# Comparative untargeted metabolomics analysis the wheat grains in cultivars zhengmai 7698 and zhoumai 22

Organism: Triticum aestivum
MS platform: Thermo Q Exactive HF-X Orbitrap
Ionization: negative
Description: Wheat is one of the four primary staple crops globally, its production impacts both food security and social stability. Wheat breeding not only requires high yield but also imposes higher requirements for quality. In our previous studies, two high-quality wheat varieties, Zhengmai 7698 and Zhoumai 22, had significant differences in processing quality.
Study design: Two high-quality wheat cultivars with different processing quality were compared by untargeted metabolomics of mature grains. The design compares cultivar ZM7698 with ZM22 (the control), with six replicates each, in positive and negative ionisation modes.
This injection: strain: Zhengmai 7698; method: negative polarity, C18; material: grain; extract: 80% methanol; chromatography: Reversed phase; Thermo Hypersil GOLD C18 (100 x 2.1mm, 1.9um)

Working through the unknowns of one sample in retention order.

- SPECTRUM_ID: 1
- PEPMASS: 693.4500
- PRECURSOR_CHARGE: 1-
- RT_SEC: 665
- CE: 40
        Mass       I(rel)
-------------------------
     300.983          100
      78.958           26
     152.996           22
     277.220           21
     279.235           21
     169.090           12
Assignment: The ion is C39H66O8P-. Much of the strong signal is not assigned to this ion.

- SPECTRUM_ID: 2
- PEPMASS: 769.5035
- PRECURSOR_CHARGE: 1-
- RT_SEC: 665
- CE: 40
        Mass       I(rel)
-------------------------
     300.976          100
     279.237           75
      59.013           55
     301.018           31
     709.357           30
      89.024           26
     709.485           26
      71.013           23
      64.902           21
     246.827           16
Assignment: Best ion formula, uncertain: C42H74O10P-. A better scan would help confirm this. The spectrum may be mixed.

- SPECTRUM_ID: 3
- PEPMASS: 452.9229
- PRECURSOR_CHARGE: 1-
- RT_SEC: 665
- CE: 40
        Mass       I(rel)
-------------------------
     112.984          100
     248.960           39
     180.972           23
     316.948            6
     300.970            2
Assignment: Likely inorganic or metal-containing ion.

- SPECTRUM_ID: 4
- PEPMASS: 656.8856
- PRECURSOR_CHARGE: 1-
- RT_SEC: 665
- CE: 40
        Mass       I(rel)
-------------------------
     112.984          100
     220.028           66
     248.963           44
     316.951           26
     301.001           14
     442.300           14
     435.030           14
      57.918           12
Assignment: Likely inorganic or metal-containing ion. A better scan would help confirm this.

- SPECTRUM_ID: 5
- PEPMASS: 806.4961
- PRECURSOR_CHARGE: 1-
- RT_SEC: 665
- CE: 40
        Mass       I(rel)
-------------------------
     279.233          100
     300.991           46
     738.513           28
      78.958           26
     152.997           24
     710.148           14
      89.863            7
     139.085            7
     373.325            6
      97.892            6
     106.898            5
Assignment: The ion is C42H74NNaO10P-. This ion alone may not settle the call.

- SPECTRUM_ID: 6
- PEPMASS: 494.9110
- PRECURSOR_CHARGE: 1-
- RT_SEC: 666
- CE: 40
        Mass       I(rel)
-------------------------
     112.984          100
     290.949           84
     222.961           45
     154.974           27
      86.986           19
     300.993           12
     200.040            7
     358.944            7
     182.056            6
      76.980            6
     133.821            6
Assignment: Likely inorganic or metal-containing ion.

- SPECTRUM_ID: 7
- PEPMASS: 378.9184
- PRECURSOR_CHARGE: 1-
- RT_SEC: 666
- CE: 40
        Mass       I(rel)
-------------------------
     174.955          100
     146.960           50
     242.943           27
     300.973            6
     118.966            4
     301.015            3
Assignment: Likely inorganic or metal-containing ion.

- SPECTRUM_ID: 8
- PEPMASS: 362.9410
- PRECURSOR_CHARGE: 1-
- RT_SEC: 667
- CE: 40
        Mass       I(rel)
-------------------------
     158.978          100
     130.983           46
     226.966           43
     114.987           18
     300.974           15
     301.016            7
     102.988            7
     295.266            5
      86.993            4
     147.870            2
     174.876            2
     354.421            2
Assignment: Likely inorganic or metal-containing ion.

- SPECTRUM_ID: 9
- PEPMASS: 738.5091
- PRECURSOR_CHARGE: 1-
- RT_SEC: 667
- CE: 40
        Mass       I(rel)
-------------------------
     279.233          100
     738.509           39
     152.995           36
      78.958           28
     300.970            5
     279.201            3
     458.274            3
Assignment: Best ion formula, uncertain: C41H73NO8P-. The call may need more than this one scan.

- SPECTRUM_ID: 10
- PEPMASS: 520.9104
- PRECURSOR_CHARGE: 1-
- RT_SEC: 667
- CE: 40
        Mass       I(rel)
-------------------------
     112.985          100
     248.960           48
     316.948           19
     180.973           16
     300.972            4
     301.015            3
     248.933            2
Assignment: Likely inorganic or metal-containing ion.

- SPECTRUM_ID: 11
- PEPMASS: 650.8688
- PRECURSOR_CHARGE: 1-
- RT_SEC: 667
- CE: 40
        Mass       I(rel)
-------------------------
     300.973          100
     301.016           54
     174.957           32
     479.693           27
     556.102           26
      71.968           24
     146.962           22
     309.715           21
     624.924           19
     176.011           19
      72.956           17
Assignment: Likely inorganic or metal-containing ion.

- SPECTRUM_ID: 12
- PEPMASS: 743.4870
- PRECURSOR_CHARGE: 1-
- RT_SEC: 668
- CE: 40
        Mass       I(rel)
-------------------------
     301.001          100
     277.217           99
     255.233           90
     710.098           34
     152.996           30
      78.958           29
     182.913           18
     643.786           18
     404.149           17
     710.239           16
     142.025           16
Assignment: The ion is C40H72O10P-.

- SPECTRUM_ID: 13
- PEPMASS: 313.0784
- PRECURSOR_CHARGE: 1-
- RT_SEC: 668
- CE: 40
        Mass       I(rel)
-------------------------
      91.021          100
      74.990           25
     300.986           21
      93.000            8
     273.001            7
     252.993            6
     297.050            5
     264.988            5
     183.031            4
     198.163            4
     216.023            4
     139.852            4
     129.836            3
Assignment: Formula candidates: C11H21O6S2- (score 0.08, explains 35%); C14H18ClN2O2S- (score 0.08, explains 40%). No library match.

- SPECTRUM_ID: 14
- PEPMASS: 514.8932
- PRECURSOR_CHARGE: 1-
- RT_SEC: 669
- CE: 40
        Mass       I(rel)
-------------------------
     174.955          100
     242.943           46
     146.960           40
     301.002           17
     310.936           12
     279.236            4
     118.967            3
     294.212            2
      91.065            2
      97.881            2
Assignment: Likely inorganic or metal-containing ion. A better scan would help confirm this.

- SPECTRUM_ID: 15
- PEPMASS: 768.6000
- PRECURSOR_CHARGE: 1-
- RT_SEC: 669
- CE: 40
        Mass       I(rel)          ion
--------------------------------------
      59.013          100    C2H3O2-
     300.990           90
      71.013           44    C3H3O2-
      89.024           44    C3H5O3-
     588.541           28
     179.057           27  C9H9NO3-•
     109.999           25
      94.990           24
     163.177           22
     157.107           22
     376.121           21
     449.368           21
     109.990           20
Assignment: Ion C44H82NO9-, likely [M-H]- of C44H83NO9; structure open.

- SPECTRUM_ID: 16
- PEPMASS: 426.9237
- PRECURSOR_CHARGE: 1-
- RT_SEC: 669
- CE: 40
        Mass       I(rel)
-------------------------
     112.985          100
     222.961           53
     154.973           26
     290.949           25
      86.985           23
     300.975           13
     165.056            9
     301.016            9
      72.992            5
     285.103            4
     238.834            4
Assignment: Likely inorganic or metal-containing ion.

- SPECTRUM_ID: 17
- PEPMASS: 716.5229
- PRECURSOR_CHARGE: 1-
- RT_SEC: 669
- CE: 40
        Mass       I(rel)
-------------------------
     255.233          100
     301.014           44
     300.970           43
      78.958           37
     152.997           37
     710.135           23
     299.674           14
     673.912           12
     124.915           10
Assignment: Best ion formula, uncertain: C39H75NO8P-. A better scan would help confirm this.

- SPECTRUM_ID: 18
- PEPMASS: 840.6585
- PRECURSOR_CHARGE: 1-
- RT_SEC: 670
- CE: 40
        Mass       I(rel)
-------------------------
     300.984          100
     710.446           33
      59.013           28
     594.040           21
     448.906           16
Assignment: Best ion formula, uncertain: C48H90NO10-. A better scan would help confirm this.

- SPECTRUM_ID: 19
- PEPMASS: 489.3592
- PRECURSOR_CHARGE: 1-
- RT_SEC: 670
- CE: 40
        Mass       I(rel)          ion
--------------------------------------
     125.023          100    C6H5O3-
     300.990           24
     284.936           12
     283.113            9
     148.957            9
      57.034            6     C3H5O-
     216.946            5
     415.224            5
Assignment: Tentatively 2-henicosyl-2,5,7-trihydroxy-3H-chromen-4-one, CCCCCCCCCCCCCCCCCCCCCC1(O)CC(=O)c2c(O)cc(O)cc2O1 or a related isomer (C30H50O5, [M-H]-).
Possible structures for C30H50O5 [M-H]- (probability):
2-henicosyl-2,5,7-trihydroxy-3H-chromen-4-one, CCCCCCCCCCCCCCCCCCCCCC1(O)CC(=O)c2c(O)cc(O)cc2O1: 60%
other: 40%

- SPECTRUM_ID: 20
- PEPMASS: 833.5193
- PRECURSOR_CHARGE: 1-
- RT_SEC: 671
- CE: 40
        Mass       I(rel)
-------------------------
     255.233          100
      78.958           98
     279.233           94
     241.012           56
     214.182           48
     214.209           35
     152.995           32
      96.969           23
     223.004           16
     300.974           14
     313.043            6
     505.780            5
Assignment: Best ion formula, uncertain: C43H78O13P-. A better scan would help confirm this.

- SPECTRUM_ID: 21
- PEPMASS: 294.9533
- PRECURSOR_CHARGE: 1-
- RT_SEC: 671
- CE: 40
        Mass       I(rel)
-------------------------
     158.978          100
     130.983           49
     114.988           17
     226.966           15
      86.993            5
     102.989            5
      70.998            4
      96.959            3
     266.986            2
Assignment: Likely inorganic or metal-containing ion.

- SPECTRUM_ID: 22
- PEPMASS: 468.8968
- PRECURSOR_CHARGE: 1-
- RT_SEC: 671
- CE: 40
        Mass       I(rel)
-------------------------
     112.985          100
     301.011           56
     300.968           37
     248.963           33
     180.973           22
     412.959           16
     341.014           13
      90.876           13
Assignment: Likely inorganic or metal-containing ion.
